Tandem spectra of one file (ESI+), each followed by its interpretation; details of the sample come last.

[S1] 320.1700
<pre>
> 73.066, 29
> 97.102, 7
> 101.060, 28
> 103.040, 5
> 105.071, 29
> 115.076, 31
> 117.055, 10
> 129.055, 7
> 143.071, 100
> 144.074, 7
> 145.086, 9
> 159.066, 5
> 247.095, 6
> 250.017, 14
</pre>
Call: Likely formula C14H22O7 ([M+NH4]+, ion C14H26NO7+). This scan alone may not settle the call. Estimated probability 0.76. Retention 440 s.
Peaks: 73.066 C4H9O+; 97.102 C7H13+; 101.060 C5H9O2+; 103.040 C4H7O3+; 105.071 C8H9+; 115.076 C6H11O2+; 117.055 C5H9O3+; 129.055 C6H9O3+; 145.086 C7H13O3+; 159.066 C7H11O4+

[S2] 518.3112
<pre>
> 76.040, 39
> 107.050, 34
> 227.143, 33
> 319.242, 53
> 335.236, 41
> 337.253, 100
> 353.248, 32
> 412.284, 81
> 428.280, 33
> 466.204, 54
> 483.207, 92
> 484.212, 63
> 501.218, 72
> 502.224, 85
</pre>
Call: By mass alone: 107.050 C7H7O+, 76.040 C2H6NO2+. Retention 440 s.

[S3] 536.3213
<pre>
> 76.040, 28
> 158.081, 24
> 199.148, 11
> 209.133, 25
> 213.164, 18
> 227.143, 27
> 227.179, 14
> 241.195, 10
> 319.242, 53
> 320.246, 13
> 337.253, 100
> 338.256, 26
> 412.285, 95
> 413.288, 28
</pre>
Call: By mass alone: 76.040 C2H6NO2+. Retention 441 s.

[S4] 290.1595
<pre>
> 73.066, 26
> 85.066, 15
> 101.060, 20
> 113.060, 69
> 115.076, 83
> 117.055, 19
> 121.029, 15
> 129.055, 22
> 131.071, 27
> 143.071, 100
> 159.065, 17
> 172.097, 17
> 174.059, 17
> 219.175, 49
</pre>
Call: Likely formula C13H20O6 ([M+NH4]+, ion C13H24NO6+). Estimated probability 0.76. Retention 441 s.
Peaks: 73.066 C4H9O+; 85.066 C5H9O+; 101.060 C5H9O2+; 113.060 C6H9O2+; 115.076 C6H11O2+; 117.055 C5H9O3+; 121.029 C7H5O2+; 129.055 C6H9O3+; 131.071 C6H11O3+; 159.065 C7H11O4+; 172.097 C8H14NO3+

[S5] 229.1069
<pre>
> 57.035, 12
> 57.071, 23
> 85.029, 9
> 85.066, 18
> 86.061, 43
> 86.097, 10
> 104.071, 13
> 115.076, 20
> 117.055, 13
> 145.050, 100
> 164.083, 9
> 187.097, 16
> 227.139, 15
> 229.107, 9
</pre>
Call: Neutral losses: C2H2O to 187.097. By mass alone: 117.055 C5H9O3+, 104.071 C4H10NO2+, 86.097 C5H12N+, 86.061 C4H8NO+, 85.066 C5H9O+, 85.029 C4H5O2+, 57.071 C4H9+, 57.035 C3H5O+. Retention 442 s.

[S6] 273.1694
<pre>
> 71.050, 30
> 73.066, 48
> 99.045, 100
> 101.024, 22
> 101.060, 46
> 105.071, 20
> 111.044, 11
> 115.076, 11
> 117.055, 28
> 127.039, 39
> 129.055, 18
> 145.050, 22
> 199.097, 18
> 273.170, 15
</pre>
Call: Ranked ion formulas (unconfirmed): C14H25O5+ (93% of fragment height). If right, neutral C14H24O5, [M+H]+. Assuming C14H25O5+: peaks explained: 199.097 C10H15O4+, 145.050 C6H9O4+, 129.055 C6H9O3+, 127.039 C6H7O3+, 117.055 C5H9O3+, 115.076 C6H11O2+, 111.044 C6H7O2+, 105.071 C8H9+, 101.060 C5H9O2+, 101.024 C4H5O3+, 99.045 C5H7O2+, 73.066 C4H9O+, 71.050 C4H7O+. Retention 442 s.

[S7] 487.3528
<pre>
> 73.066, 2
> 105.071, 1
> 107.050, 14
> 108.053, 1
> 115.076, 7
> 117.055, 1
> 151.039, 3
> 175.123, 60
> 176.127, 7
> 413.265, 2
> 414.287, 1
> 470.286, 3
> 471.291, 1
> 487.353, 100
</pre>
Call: Ranked ion formulas (unconfirmed): C29H47N2O4+ (71% of fragment height). Assuming C29H47N2O4+: fragments: 175.123 C11H15N2+, 151.039 C8H7O3+, 115.076 C6H11O2+, 107.050 C7H7O+. Retention 442 s.

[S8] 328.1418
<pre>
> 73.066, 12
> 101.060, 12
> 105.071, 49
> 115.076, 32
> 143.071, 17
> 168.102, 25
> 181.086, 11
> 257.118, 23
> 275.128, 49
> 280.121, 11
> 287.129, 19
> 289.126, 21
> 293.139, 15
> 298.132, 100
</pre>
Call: Neutral losses: CH2O to 298.132. By mass alone: 105.071 C8H9+, 101.060 C5H9O2+, 73.066 C4H9O+. Ranked ion formulas (unconfirmed): C15H23ClN3O3+ (84% of fragment height); C14H23N3O4P+ (88% of fragment height). Retention 442 s.

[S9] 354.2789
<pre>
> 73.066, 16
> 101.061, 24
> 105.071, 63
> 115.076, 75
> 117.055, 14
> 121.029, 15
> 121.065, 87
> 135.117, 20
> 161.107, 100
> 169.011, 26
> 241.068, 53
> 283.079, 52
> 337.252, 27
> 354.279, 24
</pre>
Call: By mass alone: 135.117 C10H15+, 121.065 C8H9O+, 117.055 C5H9O3+, 105.071 C8H9+, 101.061 C5H9O2+, 73.066 C4H9O+. Retention 442 s.

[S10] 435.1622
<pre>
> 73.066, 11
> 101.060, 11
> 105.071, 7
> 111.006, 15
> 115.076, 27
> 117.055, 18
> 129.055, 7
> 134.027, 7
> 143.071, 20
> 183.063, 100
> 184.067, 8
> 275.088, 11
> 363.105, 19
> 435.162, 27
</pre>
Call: By mass alone: 117.055 C5H9O3+, 105.071 C8H9+, 101.060 C5H9O2+, 73.066 C4H9O+. Ranked ion formulas (unconfirmed): C20H28NaO9+ (89% of fragment height). Retention 442 s.

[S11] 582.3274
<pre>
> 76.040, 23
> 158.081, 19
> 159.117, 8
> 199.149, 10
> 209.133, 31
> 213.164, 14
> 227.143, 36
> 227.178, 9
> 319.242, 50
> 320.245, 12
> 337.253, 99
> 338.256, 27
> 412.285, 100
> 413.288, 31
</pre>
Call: Best ion formula, uncertain: C30H48NO10+. Another ion of the same compound would help confirm this. Estimated probability 0.67. Retention 443 s.
Peaks: 76.040 C2H6NO2+; 158.081 C7H12NO3+; 159.117 C12H15+; 199.149 C15H19+; 209.133 C16H17+; 213.164 C16H21+; 227.143 C16H19O+; 319.242 C24H31+; 337.253 C24H33O+; 412.285 C26H38NO3+

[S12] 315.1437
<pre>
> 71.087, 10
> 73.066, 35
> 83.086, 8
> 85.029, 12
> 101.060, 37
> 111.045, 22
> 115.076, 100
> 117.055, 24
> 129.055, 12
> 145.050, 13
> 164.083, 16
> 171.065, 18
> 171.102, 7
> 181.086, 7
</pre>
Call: Ranked ion formulas (unconfirmed): C15H23O7+ (97% of fragment height). If right, neutral C15H22O7, [M+H]+. Assuming C15H23O7+: fragment formulas: 181.086 C10H13O3+, 171.102 C9H15O3+, 171.065 C8H11O4+, 145.050 C6H9O4+, 129.055 C6H9O3+, 117.055 C5H9O3+, 115.076 C6H11O2+, 111.045 C6H7O2+, 101.060 C5H9O2+, 85.029 C4H5O2+, 83.086 C6H11+, 73.066 C4H9O+, 71.087 C5H11+. Retention 443 s.

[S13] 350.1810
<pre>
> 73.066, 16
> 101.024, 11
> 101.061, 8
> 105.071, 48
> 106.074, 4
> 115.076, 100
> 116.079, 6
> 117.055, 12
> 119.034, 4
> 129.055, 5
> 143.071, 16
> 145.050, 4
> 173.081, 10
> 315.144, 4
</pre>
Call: Likely formula C15H24O8 ([M+NH4]+, ion C15H28NO8+). Estimated probability 0.84. Retention 443 s.
Peaks: 73.066 C4H9O+; 101.024 C4H5O3+; 101.061 C5H9O2+; 105.071 C8H9+; 115.076 C6H11O2+; 117.055 C5H9O3+; 129.055 C6H9O3+; 145.050 C6H9O4+; 173.081 C8H13O4+

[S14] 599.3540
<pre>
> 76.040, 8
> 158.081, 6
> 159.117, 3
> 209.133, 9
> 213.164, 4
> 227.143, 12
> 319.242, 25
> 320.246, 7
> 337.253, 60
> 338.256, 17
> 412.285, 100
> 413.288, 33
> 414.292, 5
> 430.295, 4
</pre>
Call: Likely formula C30H47NO10 ([M+NH4]+, ion C30H51N2O10+). Another ion of the same compound would help confirm this. Estimated probability 0.71. Retention 443 s.
Peaks: 76.040 C2H6NO2+; 158.081 C7H12NO3+; 209.133 C16H17+; 213.164 C16H21+; 227.143 C16H19O+; 319.242 C24H31+; 412.285 C23H40O6+•

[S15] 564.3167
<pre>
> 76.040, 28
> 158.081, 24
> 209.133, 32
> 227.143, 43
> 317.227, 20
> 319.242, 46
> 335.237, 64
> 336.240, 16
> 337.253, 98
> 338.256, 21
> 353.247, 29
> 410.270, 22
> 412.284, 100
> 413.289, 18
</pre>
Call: Likely formula C30H45NO9 ([M+H]+, ion C30H46NO9+). Estimated probability 0.77. Retention 443 s.
Peaks: 76.040 C2H6NO2+; 158.081 C7H12NO3+; 209.133 C16H17+; 227.143 C16H19O+; 319.242 C24H31+; 335.237 C24H31O+; 337.253 C24H33O+; 353.247 C24H33O2+; 410.270 C26H36NO3+; 412.284 C26H38NO3+

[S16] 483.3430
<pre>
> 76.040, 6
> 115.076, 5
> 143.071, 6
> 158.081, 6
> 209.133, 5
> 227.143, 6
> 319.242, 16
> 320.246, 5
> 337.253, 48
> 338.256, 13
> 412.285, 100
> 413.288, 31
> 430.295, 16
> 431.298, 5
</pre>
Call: [M+NH4]+ of C26H43NO6; best candidate, uncertain: glycocholic acid, CC(CCC(=O)NCC(=O)O)C1CCC2C3C(O)CC4CC(O)CCC4(C)C3CC(O)C12C. Likely class: Steroids and steroid derivatives. Estimated probability 0.70. Retention 444 s.
Peaks: 76.040 C2H6NO2+; 115.076 C6H11O2+; 158.081 C7H12NO3+; 209.133 C16H17+; 227.143 C16H19O+; 319.242 C24H31+; 337.253 C24H33O+; 412.285 C26H38NO3+; 430.295 C26H40NO4+
Candidates for C26H43NO6 [M+NH4]+, with the chance of each: glycocholic acid, CC(CCC(=O)NCC(=O)O)C1CCC2C3C(O)CC4CC(O)CCC4(C)C3CC(O)C12C, p=70%; glycohyocholic acid, CC(CCC(=O)NCC(=O)O)C1CCC2C3C(O)C(O)C4CC(O)CCC4(C)C3CCC12C, p=6%; CC(CCC(=O)NCC(=O)O)C1CCC2C3(O)CCC4CC(O)CCC4(C)C3CC(O)C12C, p=3%; not listed, p=21%

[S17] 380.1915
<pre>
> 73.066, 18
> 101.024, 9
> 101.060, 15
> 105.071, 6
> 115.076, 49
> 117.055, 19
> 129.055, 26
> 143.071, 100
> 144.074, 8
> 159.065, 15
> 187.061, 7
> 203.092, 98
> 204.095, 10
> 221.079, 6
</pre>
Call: Likely formula C16H26O9 ([M+NH4]+, ion C16H30NO9+). Estimated probability 0.87. Retention 445 s.
Peaks: 73.066 C4H9O+; 101.024 C4H5O3+; 101.060 C5H9O2+; 105.071 C8H9+; 115.076 C6H11O2+; 117.055 C5H9O3+; 129.055 C6H9O3+; 159.065 C7H11O4+; 187.061 C8H11O5+; 203.092 C9H15O5+

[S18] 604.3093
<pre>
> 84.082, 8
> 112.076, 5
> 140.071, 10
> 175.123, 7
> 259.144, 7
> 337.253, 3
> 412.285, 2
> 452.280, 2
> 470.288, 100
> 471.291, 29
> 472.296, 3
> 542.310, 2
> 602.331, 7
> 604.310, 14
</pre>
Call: Likely formula C30H47NO10 ([M+Na]+, ion C30H47NNaO10+). Likely class: Steroids and steroid derivatives. Estimated probability 0.75. Retention 445 s.
Peaks: 84.082 C5H10N+; 112.076 C6H10NO+; 140.071 C7H10NO2+; 470.288 C26H41NNaO5+; 604.310 precursor
Candidates for C30H47NO10 [M+Na]+, with the chance of each: CC(CCC(=O)NCC(=O)O)C1CCC2C3C(O)CC4CC(OC(=O)C(O)CC(=O)O)CCC4(C)C3CC(O)C12C (in silico), p=13%; not listed, p=87%

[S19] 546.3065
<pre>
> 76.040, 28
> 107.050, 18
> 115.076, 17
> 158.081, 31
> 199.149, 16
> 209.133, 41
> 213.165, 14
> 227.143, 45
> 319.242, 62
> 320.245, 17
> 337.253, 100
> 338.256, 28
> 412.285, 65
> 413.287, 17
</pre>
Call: Best ion formula, uncertain: C30H44NO8+. Estimated probability 0.56. Retention 445 s.
Peaks: 76.040 C2H6NO2+; 107.050 C7H7O+; 115.076 C6H11O2+; 158.081 C7H12NO3+; 199.149 C15H19+; 209.133 C16H17+; 213.165 C16H21+; 227.143 C16H19O+; 319.242 C24H31+; 337.253 C24H33O+; 412.285 C26H38NO3+

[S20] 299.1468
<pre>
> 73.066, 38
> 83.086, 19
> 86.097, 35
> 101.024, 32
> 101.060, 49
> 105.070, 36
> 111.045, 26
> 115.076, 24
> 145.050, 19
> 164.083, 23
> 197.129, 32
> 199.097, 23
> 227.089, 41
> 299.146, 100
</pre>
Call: By mass alone: 105.070 C8H9+, 101.060 C5H9O2+, 101.024 C4H5O3+, 86.097 C5H12N+, 83.086 C6H11+, 73.066 C4H9O+. Retention 445 s.

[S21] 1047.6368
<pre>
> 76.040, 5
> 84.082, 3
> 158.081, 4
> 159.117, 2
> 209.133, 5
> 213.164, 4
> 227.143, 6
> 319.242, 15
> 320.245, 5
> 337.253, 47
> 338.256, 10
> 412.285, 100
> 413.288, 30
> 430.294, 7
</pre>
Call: Best ion formula, uncertain: C56H91N2O16+. Estimated probability 0.72. Retention 445 s.
Peaks: 76.040 C2H6NO2+; 158.081 C7H12NO3+; 209.133 C16H17+; 213.164 C16H21+; 227.143 C16H19O+; 319.242 C24H31+; 337.253 C24H33O+; 412.285 C26H38NO3+
Candidates for C28H45NO8 [2M+H]+, with the chance of each: CC(CCC(=O)NCC(=O)O)C1CCC2C3C(O)CC4CC(OC(=O)CO)CCC4(C)C3CC(O)C12C (in silico), p=16%; not listed, p=84%

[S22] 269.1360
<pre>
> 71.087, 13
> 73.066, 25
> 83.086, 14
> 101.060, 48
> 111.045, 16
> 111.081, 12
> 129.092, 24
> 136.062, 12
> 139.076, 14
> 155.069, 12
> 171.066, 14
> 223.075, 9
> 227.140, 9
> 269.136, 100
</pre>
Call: By mass alone: 101.060 C5H9O2+, 83.086 C6H11+, 73.066 C4H9O+, 71.087 C5H11+. Retention 445 s.

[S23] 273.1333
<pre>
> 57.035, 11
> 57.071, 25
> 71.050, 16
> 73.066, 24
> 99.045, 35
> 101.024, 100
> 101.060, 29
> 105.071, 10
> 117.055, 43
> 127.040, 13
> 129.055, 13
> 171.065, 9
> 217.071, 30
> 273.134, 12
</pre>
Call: Best ion formula, uncertain: C13H21O6+. Another ion of the same compound would help confirm this. Estimated probability 0.73. Retention 446 s.
Peaks: 57.035 C3H5O+; 57.071 C4H9+; 71.050 C4H7O+; 73.066 C4H9O+; 99.045 C5H7O2+; 101.024 C4H5O3+; 101.060 C5H9O2+; 105.071 C8H9+; 117.055 C5H9O3+; 127.040 C6H7O3+; 129.055 C6H9O3+; 171.065 C8H11O4+; 217.071 C9H13O6+; 273.134 precursor

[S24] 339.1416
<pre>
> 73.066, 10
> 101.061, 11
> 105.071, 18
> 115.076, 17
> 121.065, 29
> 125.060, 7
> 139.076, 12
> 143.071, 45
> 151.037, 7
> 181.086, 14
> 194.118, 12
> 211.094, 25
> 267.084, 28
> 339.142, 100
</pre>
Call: By mass alone: 125.060 C7H9O2+, 115.076 C6H11O2+, 105.071 C8H9+, 101.061 C5H9O2+, 73.066 C4H9O+. Ranked ion formulas (unconfirmed): C15H24NaO7+ (86% of fragment height). Retention 446 s.

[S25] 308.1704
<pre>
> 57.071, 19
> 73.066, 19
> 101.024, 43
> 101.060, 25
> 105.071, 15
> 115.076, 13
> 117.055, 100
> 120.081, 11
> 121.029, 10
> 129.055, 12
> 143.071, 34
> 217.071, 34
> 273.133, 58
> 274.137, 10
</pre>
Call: Best ion formula, uncertain: C13H26NO7+. Estimated probability 0.56. Retention 446 s.
Peaks: 57.071 C4H9+; 73.066 C4H9O+; 101.024 C4H5O3+; 101.060 C5H9O2+; 105.071 C8H9+; 115.076 C6H11O2+; 117.055 C5H9O3+; 121.029 C7H5O2+; 129.055 C6H9O3+; 273.133 C13H21O6+

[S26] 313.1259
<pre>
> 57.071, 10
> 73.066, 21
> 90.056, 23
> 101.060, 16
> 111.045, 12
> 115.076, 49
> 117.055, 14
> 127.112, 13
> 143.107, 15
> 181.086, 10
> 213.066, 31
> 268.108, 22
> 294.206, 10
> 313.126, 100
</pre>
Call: By mass alone: 127.112 C8H15O+, 117.055 C5H9O3+, 101.060 C5H9O2+, 90.056 C3H8NO2+, 73.066 C4H9O+. Retention 447 s.

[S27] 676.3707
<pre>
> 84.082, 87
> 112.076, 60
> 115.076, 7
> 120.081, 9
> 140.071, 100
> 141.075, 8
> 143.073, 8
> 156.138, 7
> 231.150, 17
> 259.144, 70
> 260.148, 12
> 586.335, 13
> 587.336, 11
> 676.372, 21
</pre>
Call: By mass alone: 120.081 C8H10N+, 84.082 C5H10N+. Retention 447 s.

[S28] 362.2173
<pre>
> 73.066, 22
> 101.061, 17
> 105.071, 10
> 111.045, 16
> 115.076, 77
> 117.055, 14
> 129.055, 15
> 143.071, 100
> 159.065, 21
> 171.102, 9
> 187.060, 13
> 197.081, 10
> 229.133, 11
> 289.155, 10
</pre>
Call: Ranked ion formulas (unconfirmed): C17H32NO7+ (86% of fragment height). Assuming C17H32NO7+: assigned ions: 197.081 C10H13O4+, 187.060 C8H11O5+, 171.102 C9H15O3+, 159.065 C7H11O4+, 129.055 C6H9O3+, 117.055 C5H9O3+, 115.076 C6H11O2+, 111.045 C6H7O2+, 105.071 C8H9+, 101.061 C5H9O2+, 73.066 C4H9O+. Retention 447 s.

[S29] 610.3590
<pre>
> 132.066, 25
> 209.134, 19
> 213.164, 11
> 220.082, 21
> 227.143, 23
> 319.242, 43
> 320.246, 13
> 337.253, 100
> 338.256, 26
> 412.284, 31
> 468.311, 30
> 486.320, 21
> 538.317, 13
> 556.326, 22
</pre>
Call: Ranked ion formulas (unconfirmed): C32H52NO10+ (93% of fragment height). Assuming C32H52NO10+: fragments: 538.317 C32H44NO6+, 468.311 C29H42NO4+, 337.253 C24H33O+, 319.242 C24H31+, 227.143 C16H19O+, 220.082 C8H14NO6+, 213.164 C16H21+, 209.134 C16H17+. Retention 448 s.

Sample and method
Source: Fusarium fujikuroi
Mass spectrometer: Q Exactive
Treatment: unconditioned medium control
Medium: high-nitrogen ICI medium (60 mM NH4NO3)
Material: culture extract
Dataset: Fusarium
Repository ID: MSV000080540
